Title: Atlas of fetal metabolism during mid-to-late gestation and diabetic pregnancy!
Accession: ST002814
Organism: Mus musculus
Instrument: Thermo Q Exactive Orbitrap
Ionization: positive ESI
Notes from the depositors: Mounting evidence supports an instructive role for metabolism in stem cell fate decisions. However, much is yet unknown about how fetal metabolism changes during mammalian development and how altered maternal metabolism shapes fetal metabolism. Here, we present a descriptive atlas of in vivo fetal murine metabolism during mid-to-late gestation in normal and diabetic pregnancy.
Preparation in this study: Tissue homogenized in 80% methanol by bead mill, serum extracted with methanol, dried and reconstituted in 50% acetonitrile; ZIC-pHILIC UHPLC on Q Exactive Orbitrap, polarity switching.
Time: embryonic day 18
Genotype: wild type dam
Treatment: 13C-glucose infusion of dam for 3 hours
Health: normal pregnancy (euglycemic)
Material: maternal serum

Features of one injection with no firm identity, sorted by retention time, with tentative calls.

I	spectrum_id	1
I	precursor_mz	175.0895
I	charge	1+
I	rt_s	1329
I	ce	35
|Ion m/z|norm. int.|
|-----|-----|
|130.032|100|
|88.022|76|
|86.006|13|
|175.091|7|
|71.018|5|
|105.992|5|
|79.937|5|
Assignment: [M+H]+ of C7H14N2OS; best candidate, uncertain: N,N-dimethylmorpholine-4-carbothioamide, CN(C)C(=S)N1CCOCC1. Confidence 0.58.
Peak assignments: 86.006 C3H4NS+ (C4H11NO lost); 88.022 C3H6NS+ (C4H9NO lost); 130.032 C5H8NOS+ (C2H7N lost); 175.091 precursor
Possible structures for C7H14N2OS [M+H]+ (probability): N,N-dimethylmorpholine-4-carbothioamide, CN(C)C(=S)N1CCOCC1: 0.58; other: 0.42

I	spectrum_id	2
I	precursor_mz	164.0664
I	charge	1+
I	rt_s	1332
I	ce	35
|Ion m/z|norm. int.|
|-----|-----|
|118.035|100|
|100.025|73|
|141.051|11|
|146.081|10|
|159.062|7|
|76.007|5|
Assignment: Probably not a sample metabolite as such: magnesium adduct ion, MgC6H10N3O+. Confidence 0.65.

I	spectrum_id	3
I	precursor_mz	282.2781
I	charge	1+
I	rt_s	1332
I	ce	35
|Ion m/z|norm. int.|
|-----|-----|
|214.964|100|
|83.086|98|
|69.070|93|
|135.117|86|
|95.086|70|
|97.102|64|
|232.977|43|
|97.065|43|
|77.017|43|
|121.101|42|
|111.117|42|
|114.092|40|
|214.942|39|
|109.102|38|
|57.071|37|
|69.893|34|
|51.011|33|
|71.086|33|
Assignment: The ion is C18H36NO+. Class: Fatty Acyls. Confidence 1.00.
Peak assignments: 57.071 C4H9+; 69.070 C5H9+; 71.086 C5H11+; 83.086 C6H11+; 95.086 C7H11+; 97.065 C6H9O+; 97.102 C7H13+; 109.102 C8H13+; 111.117 C8H15+; 114.092 C6H12NO+; 121.101 C9H13+; 135.117 C10H15+

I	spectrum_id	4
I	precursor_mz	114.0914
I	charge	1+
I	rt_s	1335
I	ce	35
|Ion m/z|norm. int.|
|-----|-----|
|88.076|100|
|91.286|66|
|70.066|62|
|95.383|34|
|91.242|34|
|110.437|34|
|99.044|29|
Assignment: The ion is C6H12NO+. Some main peaks are unassigned, so the spectrum may be mixed.

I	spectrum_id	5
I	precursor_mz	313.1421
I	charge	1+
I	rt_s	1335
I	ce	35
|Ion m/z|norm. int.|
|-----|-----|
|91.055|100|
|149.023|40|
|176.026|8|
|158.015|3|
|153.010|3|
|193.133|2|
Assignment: Likely Benzyl butyl phthalate, CCCCOC(=O)c1ccccc1C(=O)OCc1ccccc1 or a close isomer (C19H20O4, [M+H]+). Confidence 0.86.
Peak assignments: 91.055 C7H7+; 149.023 C8H5O3+
Possible structures for C19H20O4 [M+H]+ (probability): Benzyl butyl phthalate, CCCCOC(=O)c1ccccc1C(=O)OCc1ccccc1: 0.86; other: 0.14

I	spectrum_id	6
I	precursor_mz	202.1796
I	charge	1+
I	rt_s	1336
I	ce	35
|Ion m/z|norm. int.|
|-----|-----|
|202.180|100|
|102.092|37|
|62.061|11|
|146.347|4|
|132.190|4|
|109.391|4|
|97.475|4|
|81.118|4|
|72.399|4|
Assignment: Likely 4-Hydroxy-1-(2-hydroxyethyl)-2,2,6,6-tetramethylpiperidine, CC1(C)CC(O)CC(C)(C)N1CCO or a close isomer (C11H23NO2, [M+H]+). Confidence 0.74.
Peak assignments: 62.061 C2H8NO+; 102.092 C5H12NO+; 202.180 precursor
Possible structures for C11H23NO2 [M+H]+ (probability): 4-Hydroxy-1-(2-hydroxyethyl)-2,2,6,6-tetramethylpiperidine, CC1(C)CC(O)CC(C)(C)N1CCO: 0.35; other: 0.65

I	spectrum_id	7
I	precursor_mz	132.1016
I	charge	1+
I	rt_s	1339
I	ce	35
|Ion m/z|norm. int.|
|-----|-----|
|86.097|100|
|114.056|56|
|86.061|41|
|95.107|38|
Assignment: C6H14NO2+; most likely C6H13NO2 as [M+H]+. No structure assigned. Confidence 0.77.
Peak assignments: 86.061 C4H8NO+ (C2H6O lost); 86.097 C5H12N+ (CH2O2 lost)
Possible structures for C6H13NO2 [M+H]+ (probability): Isoleucine, CCC(C)C(N)C(=O)O: 0.27; Leucine, CC(C)CC(N)C(=O)O: 0.04; other: 0.69

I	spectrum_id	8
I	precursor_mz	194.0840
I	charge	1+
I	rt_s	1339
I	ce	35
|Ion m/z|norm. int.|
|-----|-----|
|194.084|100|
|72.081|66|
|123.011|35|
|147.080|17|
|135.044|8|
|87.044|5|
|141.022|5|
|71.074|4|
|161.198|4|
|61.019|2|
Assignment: Ion formula probably C7H16NO3S+. Confidence 0.77.
Peak assignments: 72.081 C4H10N+; 87.044 C4H7O2+; 123.011 C3H7O3S+ (C4H9N lost); 194.084 precursor

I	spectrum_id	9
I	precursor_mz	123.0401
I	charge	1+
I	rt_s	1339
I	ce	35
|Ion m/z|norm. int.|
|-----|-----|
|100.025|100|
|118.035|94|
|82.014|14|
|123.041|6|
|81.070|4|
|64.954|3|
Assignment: Probably not a sample metabolite as such: magnesium adduct ion, MgC4H7N2O+. Confidence 0.90.

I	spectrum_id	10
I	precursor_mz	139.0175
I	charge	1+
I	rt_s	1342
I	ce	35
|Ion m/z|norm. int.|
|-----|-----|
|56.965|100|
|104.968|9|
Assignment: Probably not a sample metabolite as such: calcium adduct ion, CaC4H7N2O+. A better scan would help confirm this. Confidence 0.90.

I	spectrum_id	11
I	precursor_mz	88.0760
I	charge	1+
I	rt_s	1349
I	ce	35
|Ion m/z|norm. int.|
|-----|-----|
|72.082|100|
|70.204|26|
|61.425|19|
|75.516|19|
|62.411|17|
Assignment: The ion is C4H10NO+. A better scan would help confirm this.

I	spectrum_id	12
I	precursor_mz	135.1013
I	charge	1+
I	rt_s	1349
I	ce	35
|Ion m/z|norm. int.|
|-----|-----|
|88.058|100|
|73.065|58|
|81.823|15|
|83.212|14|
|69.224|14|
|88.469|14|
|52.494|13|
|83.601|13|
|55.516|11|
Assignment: The ion is C6H15O3+. A better scan would help confirm this. Some main peaks are unassigned, so the spectrum may be mixed.

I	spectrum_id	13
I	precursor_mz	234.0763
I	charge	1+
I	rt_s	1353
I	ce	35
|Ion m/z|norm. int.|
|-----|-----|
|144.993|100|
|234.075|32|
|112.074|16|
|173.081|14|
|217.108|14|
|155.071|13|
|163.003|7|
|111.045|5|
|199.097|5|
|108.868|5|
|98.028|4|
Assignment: [M+Na]+ of C7H17NO4S; best candidate, uncertain: C[N+](C)(CCO)CCCS(=O)(=O)[O-]. Confidence 0.59.
Peak assignments: 111.045 C6H7O2+; 112.074 C4H11NNaO+; 144.993 C3H6NaO3S+ (C4H11NO lost); 163.003 C3H8NaO4S+ (C4H9N lost); 234.075 precursor
Possible structures for C7H17NO4S [M+Na]+ (probability): C[N+](C)(CCO)CCCS(=O)(=O)[O-]: 0.59; other: 0.41

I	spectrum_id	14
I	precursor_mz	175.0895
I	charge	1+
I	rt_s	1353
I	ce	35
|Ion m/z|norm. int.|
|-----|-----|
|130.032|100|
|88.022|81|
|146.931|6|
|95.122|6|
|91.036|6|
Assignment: C7H15N2OS+; most likely C7H14N2OS as [M+H]+. No structure assigned. Confidence 0.73.
Peak assignments: 88.022 C3H6NS+ (C4H9NO lost); 130.032 C5H8NOS+ (C2H7N lost)

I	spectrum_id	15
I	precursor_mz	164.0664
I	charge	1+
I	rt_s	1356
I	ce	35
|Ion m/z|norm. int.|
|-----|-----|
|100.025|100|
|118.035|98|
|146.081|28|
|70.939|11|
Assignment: Probably not a sample metabolite as such: magnesium adduct ion, MgC6H10N3O+. Confidence 0.65.

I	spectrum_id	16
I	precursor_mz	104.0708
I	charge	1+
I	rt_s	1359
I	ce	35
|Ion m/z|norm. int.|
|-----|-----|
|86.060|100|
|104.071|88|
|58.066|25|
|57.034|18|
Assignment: [M+H]+ of C4H9NO2; best candidate, uncertain: 3-aminoisobutanoic acid, CC(CN)C(=O)O. Confidence 0.62.
Peak assignments: 57.034 C3H5O+ (CH5NO lost); 58.066 C3H8N+ (CH2O2 lost); 86.060 C4H8NO+ (H2O lost); 104.071 precursor
Possible structures for C4H9NO2 [M+H]+ (probability): 3-aminoisobutanoic acid, CC(CN)C(=O)O: 0.62; other: 0.38

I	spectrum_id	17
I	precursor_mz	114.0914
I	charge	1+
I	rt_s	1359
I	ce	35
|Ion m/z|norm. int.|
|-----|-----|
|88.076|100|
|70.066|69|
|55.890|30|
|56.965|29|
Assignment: The ion is C6H12NO+. Confidence 0.98.
Peak assignments: 70.066 C4H8N+ (C2H4O lost); 88.076 C4H10NO+ (C2H2 lost)
Possible structures for C6H13NO2 [M+H-H2O]+ (probability): 4-(2-Hydroxyethyl)morpholine, OCCN1CCOCC1: 0.30; other: 0.70

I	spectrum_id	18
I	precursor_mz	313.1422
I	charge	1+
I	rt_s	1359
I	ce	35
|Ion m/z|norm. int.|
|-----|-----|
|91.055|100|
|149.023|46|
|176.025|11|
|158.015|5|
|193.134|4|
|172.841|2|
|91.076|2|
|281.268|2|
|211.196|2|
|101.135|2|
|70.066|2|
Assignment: Likely Benzyl butyl phthalate, CCCCOC(=O)c1ccccc1C(=O)OCc1ccccc1 or a close isomer (C19H20O4, [M+H]+). Confidence 0.85.
Peak assignments: 91.055 C7H7+; 149.023 C8H5O3+
Possible structures for C19H20O4 [M+H]+ (probability): Benzyl butyl phthalate, CCCCOC(=O)c1ccccc1C(=O)OCc1ccccc1: 0.85; other: 0.15

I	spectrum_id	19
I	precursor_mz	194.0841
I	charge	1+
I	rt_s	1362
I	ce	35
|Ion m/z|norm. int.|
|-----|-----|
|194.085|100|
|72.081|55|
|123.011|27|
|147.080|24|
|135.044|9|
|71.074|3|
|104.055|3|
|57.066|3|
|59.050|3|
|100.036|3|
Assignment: Ion formula probably C7H16NO3S+. Confidence 0.77.
Peak assignments: 59.050 C3H7O+; 72.081 C4H10N+; 123.011 C3H7O3S+ (C4H9N lost); 194.085 precursor

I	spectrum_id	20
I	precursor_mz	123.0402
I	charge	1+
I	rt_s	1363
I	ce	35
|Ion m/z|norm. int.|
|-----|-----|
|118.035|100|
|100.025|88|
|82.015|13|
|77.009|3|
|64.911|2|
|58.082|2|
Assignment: Probably not a sample metabolite as such: magnesium adduct ion, MgC4H7N2O+. Confidence 0.89.

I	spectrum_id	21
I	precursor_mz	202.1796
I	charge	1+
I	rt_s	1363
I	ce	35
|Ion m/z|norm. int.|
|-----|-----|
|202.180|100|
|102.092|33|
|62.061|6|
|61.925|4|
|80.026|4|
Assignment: [M+H]+ of C11H23NO2, probably 4-Hydroxy-1-(2-hydroxyethyl)-2,2,6,6-tetramethylpiperidine, CC1(C)CC(O)CC(C)(C)N1CCO. Confidence 0.77. The spectrum may be mixed.
Peak assignments: 62.061 C2H8NO+; 102.092 C5H12NO+; 202.180 precursor
Possible structures for C11H23NO2 [M+H]+ (probability): 4-Hydroxy-1-(2-hydroxyethyl)-2,2,6,6-tetramethylpiperidine, CC1(C)CC(O)CC(C)(C)N1CCO: 0.77; other: 0.23

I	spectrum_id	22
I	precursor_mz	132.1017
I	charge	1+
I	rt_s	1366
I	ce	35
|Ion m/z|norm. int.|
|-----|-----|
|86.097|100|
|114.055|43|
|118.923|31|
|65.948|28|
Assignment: C6H14NO2+; most likely C6H13NO2 as [M+H]+. No structure assigned. Some main peaks are unassigned, so the spectrum may be mixed.
